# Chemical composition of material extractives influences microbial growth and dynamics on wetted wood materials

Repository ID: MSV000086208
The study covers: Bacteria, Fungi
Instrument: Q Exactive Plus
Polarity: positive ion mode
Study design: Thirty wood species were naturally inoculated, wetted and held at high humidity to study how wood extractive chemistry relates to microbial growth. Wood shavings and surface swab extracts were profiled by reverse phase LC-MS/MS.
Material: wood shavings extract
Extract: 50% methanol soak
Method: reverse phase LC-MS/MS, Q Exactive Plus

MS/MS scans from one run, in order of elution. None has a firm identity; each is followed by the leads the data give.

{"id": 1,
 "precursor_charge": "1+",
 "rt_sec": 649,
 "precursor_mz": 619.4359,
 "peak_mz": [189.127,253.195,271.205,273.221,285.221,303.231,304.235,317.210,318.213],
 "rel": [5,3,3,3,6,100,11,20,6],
 "label": ["C13H17O+","","","","C20H29O+","C20H31O2+","","C20H29O3+",""]}
Result: Ion formula probably C40H59O5+. Confidence 0.81.

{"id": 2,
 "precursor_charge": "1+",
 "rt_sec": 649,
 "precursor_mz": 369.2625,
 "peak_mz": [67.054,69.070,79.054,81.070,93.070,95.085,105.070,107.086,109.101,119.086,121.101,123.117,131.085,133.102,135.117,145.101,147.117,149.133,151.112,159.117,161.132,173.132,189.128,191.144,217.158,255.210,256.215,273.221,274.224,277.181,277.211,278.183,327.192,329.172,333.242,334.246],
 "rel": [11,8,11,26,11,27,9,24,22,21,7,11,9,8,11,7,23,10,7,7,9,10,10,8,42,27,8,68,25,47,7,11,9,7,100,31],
 "label": ["C5H7+","C5H9+","C6H7+","C6H9+","C7H9+","C7H11+","C8H9+","C8H11+","C8H13+","C9H11+","C9H13+","C9H15+","C10H11+","C10H13+","C10H15+","C11H13+","C11H15+","C11H17+","C10H15O+","C12H15+","C12H17+","C13H17+","C13H17O+","","","C19H27+","","C19H29O+ (C2H8O4 lost)","","","","","","","C21H33O3+ (2 H2O lost)",""]}
Result: C21H37O5+; most likely C21H36O5 as [M+H]+. No structure assigned. Confidence 0.75.

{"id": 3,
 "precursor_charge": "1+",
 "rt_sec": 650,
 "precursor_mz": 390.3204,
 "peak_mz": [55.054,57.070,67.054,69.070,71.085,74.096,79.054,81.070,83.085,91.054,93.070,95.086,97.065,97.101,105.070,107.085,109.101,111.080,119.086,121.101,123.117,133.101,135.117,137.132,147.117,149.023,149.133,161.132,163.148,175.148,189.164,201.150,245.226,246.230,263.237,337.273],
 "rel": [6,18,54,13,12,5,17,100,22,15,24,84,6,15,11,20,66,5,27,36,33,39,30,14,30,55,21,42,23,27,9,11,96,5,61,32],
 "label": ["C4H7+","C4H9+","C5H7+","C5H9+","C5H11+","","C6H7+","C6H9+","C6H11+","C7H7+","C7H9+","C7H11+","C6H9O+","C7H13+","C8H9+","C8H11+","C8H13+","C7H11O+","C9H11+","C9H13+","C9H15+","C10H13+","C10H15+","C10H17+","C11H15+","","C11H17+","C12H17+","C12H19+","C13H19+","C14H21+","","C18H29+","","C18H31O+","C21H37O3+ (2 H2O + NH3 lost)"]}
Result: Probably MG 18:1;O, C21H40O5, as [M+NH4]+. Confidence 0.75.

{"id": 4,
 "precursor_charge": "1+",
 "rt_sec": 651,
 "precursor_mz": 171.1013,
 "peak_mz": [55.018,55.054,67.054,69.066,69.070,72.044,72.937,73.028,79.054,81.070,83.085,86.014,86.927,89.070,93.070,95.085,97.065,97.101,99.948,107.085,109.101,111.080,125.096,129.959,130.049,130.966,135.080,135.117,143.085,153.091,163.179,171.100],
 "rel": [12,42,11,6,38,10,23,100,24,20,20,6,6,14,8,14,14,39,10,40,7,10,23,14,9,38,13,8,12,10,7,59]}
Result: Mass differences fit 2 H2O to 135.080, CH2O2 to 125.096, CH2O2 + H2O to 107.085, C2H2O3 to 97.101. Small ions: 125.096 C8H13O+, 111.080 C7H11O+, 109.101 C8H13+, 107.085 C8H11+, 97.101 C7H13+, 97.065 C6H9O+, 95.085 C7H11+, 93.070 C7H9+, 83.085 C6H11+, 81.070 C6H9+, 79.054 C6H7+, 73.028 C3H5O2+, 69.070 C5H9+, 67.054 C5H7+, 55.054 C4H7+, 55.018 C3H3O+. No formula scored well. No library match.

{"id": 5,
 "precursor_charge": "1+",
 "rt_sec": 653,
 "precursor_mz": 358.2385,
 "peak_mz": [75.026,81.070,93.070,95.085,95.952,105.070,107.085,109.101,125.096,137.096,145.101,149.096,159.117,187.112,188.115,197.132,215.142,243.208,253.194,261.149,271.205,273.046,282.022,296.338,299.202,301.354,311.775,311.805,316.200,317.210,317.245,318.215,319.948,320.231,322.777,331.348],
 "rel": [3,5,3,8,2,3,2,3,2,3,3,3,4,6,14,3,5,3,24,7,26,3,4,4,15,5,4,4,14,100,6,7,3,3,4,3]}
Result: Small ions: 95.085 C7H11+, 81.070 C6H9+. Candidate ion formulas, none certain: C22H32NO3+ (51% of fragment height). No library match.

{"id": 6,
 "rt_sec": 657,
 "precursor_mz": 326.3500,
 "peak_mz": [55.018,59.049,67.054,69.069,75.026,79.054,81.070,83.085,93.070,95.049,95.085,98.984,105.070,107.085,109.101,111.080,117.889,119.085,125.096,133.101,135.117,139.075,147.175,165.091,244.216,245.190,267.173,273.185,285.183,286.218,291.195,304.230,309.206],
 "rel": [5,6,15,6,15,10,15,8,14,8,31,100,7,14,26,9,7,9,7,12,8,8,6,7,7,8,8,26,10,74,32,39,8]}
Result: Small ions: 125.096 C8H13O+, 119.085 C9H11+, 111.080 C7H11O+, 109.101 C8H13+, 107.085 C8H11+, 105.070 C8H9+, 95.085 C7H11+, 95.049 C6H7O+, 93.070 C7H9+, 83.085 C6H11+, 81.070 C6H9+, 79.054 C6H7+, 67.054 C5H7+, 59.049 C3H7O+, 55.018 C3H3O+. No formula scored well. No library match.

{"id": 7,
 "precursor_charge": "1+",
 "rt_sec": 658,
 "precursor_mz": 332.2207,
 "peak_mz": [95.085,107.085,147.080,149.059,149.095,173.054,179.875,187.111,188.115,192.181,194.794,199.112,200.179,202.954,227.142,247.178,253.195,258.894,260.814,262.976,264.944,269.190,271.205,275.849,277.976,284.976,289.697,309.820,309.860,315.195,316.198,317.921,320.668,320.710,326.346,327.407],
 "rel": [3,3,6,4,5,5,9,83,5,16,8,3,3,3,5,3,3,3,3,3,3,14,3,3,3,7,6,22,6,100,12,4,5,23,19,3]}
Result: Mass differences fit NH3 to 315.195. Candidate ion formulas, none certain: C20H30NO3+ (43% of fragment height). Under C20H30NO3+: fragment formulas: 315.195 C20H27O3+, 269.190 C19H25O+, 227.142 C16H19O+, 187.111 C13H15O+, 149.095 C10H13O+, 147.080 C10H11O+. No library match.

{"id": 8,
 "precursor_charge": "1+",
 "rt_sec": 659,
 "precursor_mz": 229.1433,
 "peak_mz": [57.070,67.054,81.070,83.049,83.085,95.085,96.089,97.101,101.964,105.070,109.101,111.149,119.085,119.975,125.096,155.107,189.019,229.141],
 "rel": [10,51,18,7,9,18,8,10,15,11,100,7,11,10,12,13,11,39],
 "label": ["C4H9+","C5H7+","C6H9+","C5H7O+","C6H11+","C7H11+","","C7H13+","","C8H9+","C8H13+","","C9H11+","","C8H13O+","C9H15O2+ (C3H6O2 lost)","","C12H21O4+ precursor"]}
Result: C12H21O4+; most likely C12H20O4 as [M+H]+. No structure assigned. Confidence 0.79.

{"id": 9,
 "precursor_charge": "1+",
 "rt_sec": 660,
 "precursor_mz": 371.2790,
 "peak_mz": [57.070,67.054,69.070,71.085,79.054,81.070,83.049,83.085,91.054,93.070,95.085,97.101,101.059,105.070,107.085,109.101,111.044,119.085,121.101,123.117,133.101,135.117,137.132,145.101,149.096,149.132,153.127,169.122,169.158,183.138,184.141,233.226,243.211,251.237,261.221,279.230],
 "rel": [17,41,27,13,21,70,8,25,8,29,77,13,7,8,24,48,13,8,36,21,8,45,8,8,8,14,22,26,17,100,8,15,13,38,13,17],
 "label": ["C4H9+","C5H7+","C5H9+","C5H11+","C6H7+","C6H9+","C5H7O+","C6H11+","C7H7+","C7H9+","C7H11+","C7H13+","C5H9O2+","C8H9+","C8H11+","C8H13+","C6H7O2+","C9H11+","C9H13+","C9H15+","C10H13+","C10H15+","C10H17+","C11H13+","C10H13O+","C11H17+","C10H17O+","C10H17O2+","C11H21O+","C11H19O2+","","C17H29+","C18H27+","C17H31O+","C18H29O+","C18H31O2+ (C3H8O3 lost)"]}
Result: Tentatively the lipid MG 18:2;O (C21H38O5, [M+H]+). Confidence 0.54.

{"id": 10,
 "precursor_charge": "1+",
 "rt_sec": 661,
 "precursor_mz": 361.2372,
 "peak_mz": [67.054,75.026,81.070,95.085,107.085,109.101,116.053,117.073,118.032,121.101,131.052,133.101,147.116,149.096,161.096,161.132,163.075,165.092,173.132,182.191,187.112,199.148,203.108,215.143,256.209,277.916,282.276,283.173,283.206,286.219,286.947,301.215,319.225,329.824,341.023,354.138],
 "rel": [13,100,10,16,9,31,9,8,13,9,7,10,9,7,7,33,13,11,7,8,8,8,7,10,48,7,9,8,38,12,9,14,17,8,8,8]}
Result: Ion formula C22H33O4+; adduct and structure open.

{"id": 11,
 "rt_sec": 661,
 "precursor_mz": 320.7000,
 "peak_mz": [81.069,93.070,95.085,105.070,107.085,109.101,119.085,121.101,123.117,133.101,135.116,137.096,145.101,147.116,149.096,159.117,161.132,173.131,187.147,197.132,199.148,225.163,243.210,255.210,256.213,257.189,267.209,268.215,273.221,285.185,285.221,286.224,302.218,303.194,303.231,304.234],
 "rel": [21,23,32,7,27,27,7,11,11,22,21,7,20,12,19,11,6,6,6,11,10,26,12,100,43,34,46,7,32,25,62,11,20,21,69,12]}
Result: Small ions: 119.085 C9H11+, 109.101 C8H13+, 107.085 C8H11+, 105.070 C8H9+, 95.085 C7H11+, 93.070 C7H9+, 81.069 C6H9+. No formula scored well. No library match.

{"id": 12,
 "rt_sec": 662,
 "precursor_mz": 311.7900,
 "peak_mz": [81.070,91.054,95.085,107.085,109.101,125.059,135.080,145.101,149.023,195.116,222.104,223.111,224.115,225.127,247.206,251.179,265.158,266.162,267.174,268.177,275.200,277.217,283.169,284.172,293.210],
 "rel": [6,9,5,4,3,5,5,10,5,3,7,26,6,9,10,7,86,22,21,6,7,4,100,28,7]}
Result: Small ions: 91.054 C7H7+, 81.070 C6H9+. No formula scored well. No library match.

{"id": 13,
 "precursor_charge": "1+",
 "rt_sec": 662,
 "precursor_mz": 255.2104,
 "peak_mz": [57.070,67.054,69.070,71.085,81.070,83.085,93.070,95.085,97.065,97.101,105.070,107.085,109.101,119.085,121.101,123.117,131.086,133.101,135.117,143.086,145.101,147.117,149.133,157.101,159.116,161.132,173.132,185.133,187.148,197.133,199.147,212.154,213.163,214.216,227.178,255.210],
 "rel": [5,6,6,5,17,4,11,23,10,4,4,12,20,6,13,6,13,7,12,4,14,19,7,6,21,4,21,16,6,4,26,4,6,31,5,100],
 "label": ["C4H9+","C5H7+","C5H9+","C5H11+","C6H9+","C6H11+","C7H9+","C7H11+","","C7H13+","C8H9+","C8H11+","C8H13+","C9H11+","C9H13+","C9H15+","C10H11+","C10H13+","C10H15+","C11H11+","C11H13+","C11H15+","C11H17+","C12H13+ (C7H14 lost)","C12H15+ (C7H12 lost)","C12H17+ (C7H10 lost)","C13H17+ (C6H10 lost)","C14H17+ (C5H10 lost)","C14H19+ (C5H8 lost)","C15H17+ (C4H10 lost)","C15H19+ (C4H8 lost)","","C16H21+ (C3H6 lost)","","","C19H27+ precursor"]}
Result: Ion formula C19H27+; adduct and structure open. Confidence 1.00.

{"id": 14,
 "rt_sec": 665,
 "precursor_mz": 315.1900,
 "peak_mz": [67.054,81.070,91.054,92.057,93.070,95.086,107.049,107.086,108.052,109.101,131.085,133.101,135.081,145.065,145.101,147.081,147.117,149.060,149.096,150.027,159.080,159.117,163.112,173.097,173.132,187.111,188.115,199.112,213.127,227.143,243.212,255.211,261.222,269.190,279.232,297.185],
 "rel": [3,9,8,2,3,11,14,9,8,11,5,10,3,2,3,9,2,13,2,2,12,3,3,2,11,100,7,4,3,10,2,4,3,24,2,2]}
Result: Small ions: 173.132 C13H17+, 133.101 C10H13+, 131.085 C10H11+, 109.101 C8H13+, 107.086 C8H11+, 107.049 C7H7O+, 95.086 C7H11+, 91.054 C7H7+, 81.070 C6H9+. Candidate ion formulas, none certain: C15H27N2O5+ (85% of fragment height). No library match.

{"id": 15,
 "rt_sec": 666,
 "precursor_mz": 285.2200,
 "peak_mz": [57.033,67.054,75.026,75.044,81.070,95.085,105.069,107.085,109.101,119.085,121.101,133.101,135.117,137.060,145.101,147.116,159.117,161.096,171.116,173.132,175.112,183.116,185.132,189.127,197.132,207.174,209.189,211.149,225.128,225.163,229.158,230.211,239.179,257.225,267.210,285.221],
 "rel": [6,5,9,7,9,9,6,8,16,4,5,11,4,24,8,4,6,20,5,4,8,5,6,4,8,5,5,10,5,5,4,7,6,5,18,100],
 "label": ["C3H5O+","C5H7+","","","C6H9+","C7H11+","C8H9+","C8H11+","C8H13+","C9H11+","C9H13+","C10H13+","C10H15+","","C11H13+","C11H15+","C12H15+","C11H13O+","C13H15+","C13H17+","C12H15O+","C14H15+","C14H17+","C13H17O+ (C7H12 lost)","C15H17+ (C5H12O lost)","C14H23O+ (C6H6 lost)","C14H25O+ (C6H4 lost)","C16H19+ (C4H10O lost)","","C17H21+ (C3H8O lost)","C16H21O+ (C4H8 lost)","","C18H23+ (C2H6O lost)","C19H29+ (CO lost)","C20H27+ (H2O lost)","C20H29O+ precursor"]}
Result: Ion formula probably C20H29O+. Confidence 0.80.

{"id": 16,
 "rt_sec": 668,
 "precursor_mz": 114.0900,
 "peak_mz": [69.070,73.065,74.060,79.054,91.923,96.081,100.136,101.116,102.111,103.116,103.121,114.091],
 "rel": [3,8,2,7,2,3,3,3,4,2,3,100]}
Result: Mass differences fit H2O to 96.081, H2O + NH3 to 79.054, CH3NO to 69.070. Small ions: 96.081 C6H10N+, 74.060 C3H8NO+, 73.065 C4H9O+, 69.070 C5H9+. No formula scored well. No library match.
